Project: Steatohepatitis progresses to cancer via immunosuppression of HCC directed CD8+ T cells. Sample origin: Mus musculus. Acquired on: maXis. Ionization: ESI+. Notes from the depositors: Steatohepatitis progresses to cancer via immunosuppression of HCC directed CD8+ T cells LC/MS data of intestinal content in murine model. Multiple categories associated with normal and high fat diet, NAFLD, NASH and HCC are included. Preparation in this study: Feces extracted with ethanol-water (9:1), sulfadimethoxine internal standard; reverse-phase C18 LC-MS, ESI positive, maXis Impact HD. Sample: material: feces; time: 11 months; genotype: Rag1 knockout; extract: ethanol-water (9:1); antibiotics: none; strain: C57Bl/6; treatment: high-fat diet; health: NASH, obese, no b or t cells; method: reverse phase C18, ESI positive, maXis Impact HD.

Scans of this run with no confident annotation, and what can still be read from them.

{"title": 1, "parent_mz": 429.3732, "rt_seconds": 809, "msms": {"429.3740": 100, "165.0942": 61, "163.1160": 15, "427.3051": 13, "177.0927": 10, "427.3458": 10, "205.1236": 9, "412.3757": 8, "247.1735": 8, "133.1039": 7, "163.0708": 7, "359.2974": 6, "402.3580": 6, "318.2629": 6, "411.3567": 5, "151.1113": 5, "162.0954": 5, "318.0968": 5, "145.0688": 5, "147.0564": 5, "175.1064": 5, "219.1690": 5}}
Best ion formula, uncertain: C29H49O2+.

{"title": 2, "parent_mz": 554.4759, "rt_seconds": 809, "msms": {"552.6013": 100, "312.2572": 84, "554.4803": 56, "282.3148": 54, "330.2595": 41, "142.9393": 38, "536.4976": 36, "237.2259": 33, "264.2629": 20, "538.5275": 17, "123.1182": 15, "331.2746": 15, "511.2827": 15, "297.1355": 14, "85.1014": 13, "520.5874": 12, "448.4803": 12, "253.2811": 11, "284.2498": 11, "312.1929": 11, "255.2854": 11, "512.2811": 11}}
The ion is C33H64NO5+. A better scan would help confirm this. Some main peaks are unassigned, so the spectrum may be mixed.

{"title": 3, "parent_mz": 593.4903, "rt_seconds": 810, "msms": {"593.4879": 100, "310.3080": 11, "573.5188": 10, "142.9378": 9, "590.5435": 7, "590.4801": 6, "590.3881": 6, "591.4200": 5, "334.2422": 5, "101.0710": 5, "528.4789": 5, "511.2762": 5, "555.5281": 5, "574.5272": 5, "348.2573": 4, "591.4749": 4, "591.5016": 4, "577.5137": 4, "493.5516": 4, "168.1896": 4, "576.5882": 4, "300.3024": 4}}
Best ion formula, uncertain: C38H66NaO3+. Another ion of the same compound would help confirm this.

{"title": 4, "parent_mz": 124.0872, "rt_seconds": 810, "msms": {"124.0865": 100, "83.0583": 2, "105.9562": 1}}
The ion is C6H10N3+. A better scan would help confirm this.

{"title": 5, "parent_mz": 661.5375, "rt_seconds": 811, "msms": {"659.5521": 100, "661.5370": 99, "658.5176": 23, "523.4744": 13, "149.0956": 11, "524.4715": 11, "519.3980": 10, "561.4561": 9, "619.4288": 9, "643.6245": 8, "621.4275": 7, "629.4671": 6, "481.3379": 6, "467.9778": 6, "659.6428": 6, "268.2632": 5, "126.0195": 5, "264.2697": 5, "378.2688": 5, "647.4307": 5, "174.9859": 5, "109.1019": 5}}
Best ion formula, uncertain: C41H73O6+. A better scan would help confirm this.

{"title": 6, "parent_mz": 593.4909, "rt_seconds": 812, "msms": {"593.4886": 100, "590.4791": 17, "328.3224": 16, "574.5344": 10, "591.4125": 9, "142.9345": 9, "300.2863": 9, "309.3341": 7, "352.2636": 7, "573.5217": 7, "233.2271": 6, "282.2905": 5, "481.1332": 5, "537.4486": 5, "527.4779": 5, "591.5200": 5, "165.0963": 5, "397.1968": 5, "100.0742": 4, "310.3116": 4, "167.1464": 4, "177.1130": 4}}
Best ion formula, uncertain: C38H66NaO3+. Another ion of the same compound would help confirm this.

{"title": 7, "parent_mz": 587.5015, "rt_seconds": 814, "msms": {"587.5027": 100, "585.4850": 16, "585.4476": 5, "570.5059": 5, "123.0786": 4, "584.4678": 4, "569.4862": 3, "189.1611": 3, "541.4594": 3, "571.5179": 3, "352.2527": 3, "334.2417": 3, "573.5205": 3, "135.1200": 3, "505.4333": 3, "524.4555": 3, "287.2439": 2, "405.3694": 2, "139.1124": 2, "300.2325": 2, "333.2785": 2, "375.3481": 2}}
Best ion formula, uncertain: C38H67O4+. A better scan would help confirm this.

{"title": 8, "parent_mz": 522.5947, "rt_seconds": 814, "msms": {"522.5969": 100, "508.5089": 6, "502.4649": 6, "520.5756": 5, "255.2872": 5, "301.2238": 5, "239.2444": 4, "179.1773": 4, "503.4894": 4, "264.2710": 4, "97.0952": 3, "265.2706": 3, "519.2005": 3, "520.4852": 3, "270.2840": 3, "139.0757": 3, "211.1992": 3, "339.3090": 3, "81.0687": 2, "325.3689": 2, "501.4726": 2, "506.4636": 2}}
Best ion formula, uncertain: C36H76N+. A better scan would help confirm this.

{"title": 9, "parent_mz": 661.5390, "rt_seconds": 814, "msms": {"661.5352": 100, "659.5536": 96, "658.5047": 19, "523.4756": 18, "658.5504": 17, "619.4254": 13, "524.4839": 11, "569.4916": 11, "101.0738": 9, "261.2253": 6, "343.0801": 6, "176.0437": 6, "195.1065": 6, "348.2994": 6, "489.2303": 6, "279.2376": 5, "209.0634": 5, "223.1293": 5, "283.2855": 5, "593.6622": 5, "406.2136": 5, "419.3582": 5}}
Best ion formula, uncertain: C41H73O6+. A better scan would help confirm this.

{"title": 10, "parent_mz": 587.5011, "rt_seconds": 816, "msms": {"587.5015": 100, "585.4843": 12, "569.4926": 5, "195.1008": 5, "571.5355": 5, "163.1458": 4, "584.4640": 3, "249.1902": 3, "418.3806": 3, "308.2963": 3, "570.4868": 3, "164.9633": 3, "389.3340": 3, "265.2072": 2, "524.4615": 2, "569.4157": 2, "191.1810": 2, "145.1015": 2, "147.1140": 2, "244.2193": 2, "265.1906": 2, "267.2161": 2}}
Best ion formula, uncertain: C38H67O4+. A better scan would help confirm this.

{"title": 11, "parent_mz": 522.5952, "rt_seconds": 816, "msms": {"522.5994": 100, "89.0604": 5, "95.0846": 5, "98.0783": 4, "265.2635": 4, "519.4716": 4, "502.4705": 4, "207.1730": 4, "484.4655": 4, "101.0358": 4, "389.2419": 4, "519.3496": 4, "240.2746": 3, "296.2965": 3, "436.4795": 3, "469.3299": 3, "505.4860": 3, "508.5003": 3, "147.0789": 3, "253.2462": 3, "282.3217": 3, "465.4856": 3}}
Best ion formula, uncertain: C36H76N+. A better scan would help confirm this.

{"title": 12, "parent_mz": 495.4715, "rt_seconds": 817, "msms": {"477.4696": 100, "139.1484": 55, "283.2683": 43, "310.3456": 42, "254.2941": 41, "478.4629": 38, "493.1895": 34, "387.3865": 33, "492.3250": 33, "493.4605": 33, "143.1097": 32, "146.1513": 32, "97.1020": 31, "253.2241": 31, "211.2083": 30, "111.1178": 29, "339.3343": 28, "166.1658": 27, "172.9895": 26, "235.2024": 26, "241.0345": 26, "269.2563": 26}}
Low-mass fragments fit 139.1484 C10H19+, 111.1178 C8H15+, 97.1020 C7H13+. No confident formula. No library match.

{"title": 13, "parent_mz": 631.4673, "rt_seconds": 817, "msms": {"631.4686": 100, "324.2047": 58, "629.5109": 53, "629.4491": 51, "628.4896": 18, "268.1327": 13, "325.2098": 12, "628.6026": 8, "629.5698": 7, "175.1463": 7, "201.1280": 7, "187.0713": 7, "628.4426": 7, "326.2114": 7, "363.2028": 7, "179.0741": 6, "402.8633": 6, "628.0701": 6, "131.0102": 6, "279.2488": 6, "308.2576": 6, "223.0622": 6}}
Best ion formula, uncertain: C40H64NaO4+. Another ion of the same compound would help confirm this.

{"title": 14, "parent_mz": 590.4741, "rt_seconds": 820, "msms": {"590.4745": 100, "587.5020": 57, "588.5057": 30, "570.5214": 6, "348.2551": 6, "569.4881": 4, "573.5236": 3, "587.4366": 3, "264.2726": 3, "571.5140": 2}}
Best ion formula, uncertain: C34H65NNaO5+.

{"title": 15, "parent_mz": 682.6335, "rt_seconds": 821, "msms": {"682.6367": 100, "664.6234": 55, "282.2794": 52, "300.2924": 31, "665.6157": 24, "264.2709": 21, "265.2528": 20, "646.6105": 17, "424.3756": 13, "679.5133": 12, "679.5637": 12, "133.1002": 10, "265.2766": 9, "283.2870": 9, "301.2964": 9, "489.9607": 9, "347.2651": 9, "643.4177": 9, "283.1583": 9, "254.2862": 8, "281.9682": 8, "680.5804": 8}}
Ion C42H84NO5+, likely [M+H]+ of C42H83NO5; structure open. Likely class: Sphingolipids. Estimated probability 0.84.
Peaks:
- 682.6367 = precursor
- 664.6234 = C42H82NO4+ loss of H2O
- 646.6105 = C42H80NO3+ loss of 2 H2O
- 424.3756 = C26H50NO3+
- 300.2924 = C18H38NO2+
- 282.2794 = C18H36NO+
- 265.2528 = C18H33O+
- 264.2709 = C18H34N+
- 254.2862 = C17H36N+
- 133.1002 = C10H13+
